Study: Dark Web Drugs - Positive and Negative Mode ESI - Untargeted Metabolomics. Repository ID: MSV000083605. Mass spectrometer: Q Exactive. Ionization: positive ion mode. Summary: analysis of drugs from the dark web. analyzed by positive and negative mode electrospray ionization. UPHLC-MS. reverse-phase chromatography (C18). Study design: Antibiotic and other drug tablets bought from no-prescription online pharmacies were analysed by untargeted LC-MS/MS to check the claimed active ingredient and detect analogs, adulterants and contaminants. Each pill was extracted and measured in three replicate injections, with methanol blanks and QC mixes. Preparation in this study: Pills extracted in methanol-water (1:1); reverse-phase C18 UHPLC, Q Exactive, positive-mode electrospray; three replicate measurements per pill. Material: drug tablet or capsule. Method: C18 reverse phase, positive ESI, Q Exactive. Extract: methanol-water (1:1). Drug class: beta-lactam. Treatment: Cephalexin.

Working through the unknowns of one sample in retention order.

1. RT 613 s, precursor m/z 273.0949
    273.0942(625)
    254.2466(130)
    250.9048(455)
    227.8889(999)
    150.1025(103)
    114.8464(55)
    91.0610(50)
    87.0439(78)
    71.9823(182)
Formula: undetermined. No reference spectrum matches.

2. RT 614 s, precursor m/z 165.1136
    165.1136(624) = precursor
    148.0868(999) = C8H10N3+ loss of NH3
    142.9664(60)
    133.9745(216)
    132.9762(42)
    131.9741(61)
    124.0869(511) = C6H10N3+ loss of C2H3N
    123.9548(33)
    116.9718(235)
    115.9640(718)
    114.9664(77)
    113.9636(122)
    107.0603(907) = C6H7N2+ loss of C2H6N2
    102.9563(41)
    90.9477(27)
    84.9457(28)
    83.0605(274) = C4H7N2+ loss of C4H6N2
    73.9378(24)
    72.9374(71)
    66.0342(52) = C4H4N+ loss of C4H9N3
    59.0608(43) = C2H7N2+ loss of C6H6N2
Ion formula probably C8H13N4+. Estimated probability 0.80.

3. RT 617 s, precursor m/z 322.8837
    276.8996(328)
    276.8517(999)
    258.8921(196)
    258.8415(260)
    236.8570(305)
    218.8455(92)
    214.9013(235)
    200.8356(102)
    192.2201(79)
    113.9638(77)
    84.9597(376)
Likely inorganic or metal-containing ion. Estimated probability 0.80.

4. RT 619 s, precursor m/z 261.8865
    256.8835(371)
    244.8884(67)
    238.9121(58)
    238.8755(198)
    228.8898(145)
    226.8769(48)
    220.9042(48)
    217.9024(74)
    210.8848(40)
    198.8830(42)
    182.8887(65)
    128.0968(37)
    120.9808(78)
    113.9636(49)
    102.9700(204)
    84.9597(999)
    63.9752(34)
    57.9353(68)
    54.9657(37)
Likely inorganic or metal-containing ion. Estimated probability 0.80.
